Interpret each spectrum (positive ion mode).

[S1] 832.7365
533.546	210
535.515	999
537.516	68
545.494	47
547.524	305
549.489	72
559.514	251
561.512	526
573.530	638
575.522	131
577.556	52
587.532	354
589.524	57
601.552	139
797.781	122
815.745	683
Ion formula probably C52H98NO6+. Elutes at 26.8 min.

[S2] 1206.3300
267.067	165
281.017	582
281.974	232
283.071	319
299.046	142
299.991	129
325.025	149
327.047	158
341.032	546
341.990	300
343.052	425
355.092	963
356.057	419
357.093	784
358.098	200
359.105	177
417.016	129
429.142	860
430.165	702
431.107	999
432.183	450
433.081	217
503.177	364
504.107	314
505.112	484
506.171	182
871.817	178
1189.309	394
Likely siloxane background ion. This scan alone may not settle the call. Elutes at 25.8 min.

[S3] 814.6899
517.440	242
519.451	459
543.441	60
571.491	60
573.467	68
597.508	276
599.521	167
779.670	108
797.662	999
The ion is C51H92NO6+. Elutes at 25.6 min.

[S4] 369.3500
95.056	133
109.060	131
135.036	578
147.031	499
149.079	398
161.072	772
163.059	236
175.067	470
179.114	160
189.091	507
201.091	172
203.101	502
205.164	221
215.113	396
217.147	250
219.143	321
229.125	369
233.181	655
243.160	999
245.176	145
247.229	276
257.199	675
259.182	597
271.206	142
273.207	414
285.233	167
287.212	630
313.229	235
The ion is C27H45+. This scan alone may not settle the call. Much of the strong signal is not assigned to this ion. Elutes at 25.6 min.

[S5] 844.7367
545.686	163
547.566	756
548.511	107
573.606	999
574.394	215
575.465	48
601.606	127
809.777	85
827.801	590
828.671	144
The ion is C53H98NO6+. This scan alone may not settle the call. Elutes at 26.5 min.

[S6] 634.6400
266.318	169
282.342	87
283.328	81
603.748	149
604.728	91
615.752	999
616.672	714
Ion formula probably C42H82NO2+. The selected precursor is its M+2 isotope peak. Elutes at 25.1 min.

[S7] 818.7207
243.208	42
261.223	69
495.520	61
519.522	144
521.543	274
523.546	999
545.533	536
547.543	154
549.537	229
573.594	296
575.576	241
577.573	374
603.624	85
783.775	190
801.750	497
Ion formula probably C51H96NO6+. Elutes at 26.8 min.

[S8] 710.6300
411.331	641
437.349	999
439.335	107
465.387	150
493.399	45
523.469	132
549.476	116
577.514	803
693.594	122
The ion is C43H84NO6+. This scan alone may not settle the call. Elutes at 25.2 min.

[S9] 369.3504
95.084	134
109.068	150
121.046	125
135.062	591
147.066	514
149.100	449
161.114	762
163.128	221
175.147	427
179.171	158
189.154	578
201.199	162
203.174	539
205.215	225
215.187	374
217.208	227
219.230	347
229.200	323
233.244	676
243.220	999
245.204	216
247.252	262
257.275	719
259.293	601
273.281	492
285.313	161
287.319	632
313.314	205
The ion is C27H45+. This scan alone may not settle the call. Much of the strong signal is not assigned to this ion. Elutes at 25.1 min.

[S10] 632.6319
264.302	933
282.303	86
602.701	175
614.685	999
Ion formula probably C42H82NO2+. This scan alone may not settle the call. Much of the strong signal is not assigned to this ion. Elutes at 25.3 min.

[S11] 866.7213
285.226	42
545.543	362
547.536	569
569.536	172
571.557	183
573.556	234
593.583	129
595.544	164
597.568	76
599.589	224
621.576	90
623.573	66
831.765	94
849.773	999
Ion formula probably C55H96NO6+. Elutes at 26.0 min.

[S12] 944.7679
337.280	146
597.562	86	C41H73O2+
599.539	577	C40H71O3+
623.541	999	C42H71O3+
625.536	70	C45H69O+
647.535	209
649.554	40	C44H73O3+
909.766	52
927.777	582
Ion formula probably C61H102NO6+. Elutes at 26.3 min.

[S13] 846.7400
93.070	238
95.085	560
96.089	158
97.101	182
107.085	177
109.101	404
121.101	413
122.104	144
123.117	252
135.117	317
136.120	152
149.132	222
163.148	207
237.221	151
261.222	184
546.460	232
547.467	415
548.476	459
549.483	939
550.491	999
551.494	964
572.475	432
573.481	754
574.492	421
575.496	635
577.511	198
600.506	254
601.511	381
Ion formula probably C53H98NO6+. The selected precursor is its M+2 isotope peak. Elutes at 26.7 min.

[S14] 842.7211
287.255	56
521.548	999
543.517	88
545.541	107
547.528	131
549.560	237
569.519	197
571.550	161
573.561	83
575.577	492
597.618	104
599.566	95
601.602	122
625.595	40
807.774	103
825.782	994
Ion formula probably C53H96NO6+. Elutes at 26.4 min.

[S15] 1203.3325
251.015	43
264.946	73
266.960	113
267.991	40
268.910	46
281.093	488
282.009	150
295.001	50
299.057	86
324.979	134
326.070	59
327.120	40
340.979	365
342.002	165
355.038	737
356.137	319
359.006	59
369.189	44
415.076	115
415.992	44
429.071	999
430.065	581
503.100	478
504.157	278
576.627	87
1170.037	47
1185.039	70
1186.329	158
Likely siloxane background ion. This scan alone may not settle the call. Elutes at 25.7 min.

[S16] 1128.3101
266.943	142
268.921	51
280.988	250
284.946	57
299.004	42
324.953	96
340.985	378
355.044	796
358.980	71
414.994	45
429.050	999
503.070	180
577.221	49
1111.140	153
Likely siloxane background ion. This scan alone may not settle the call. Elutes at 25.4 min.

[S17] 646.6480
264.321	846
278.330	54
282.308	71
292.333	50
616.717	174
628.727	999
Likely inorganic or metal-containing ion. Elutes at 25.5 min.

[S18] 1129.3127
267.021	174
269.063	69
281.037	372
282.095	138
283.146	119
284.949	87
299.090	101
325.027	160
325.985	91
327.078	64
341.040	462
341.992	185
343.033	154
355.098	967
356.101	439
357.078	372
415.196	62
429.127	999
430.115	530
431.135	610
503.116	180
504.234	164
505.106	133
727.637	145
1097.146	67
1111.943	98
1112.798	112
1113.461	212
Likely siloxane background ion. This scan alone may not settle the call. Elutes at 25.3 min.

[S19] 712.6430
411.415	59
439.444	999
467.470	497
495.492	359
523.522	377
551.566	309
The ion is C43H86NO6+. This scan alone may not settle the call. Much of the strong signal is not assigned to this ion. Elutes at 25.8 min.

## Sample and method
MS platform: LTQ Velos ETD
Run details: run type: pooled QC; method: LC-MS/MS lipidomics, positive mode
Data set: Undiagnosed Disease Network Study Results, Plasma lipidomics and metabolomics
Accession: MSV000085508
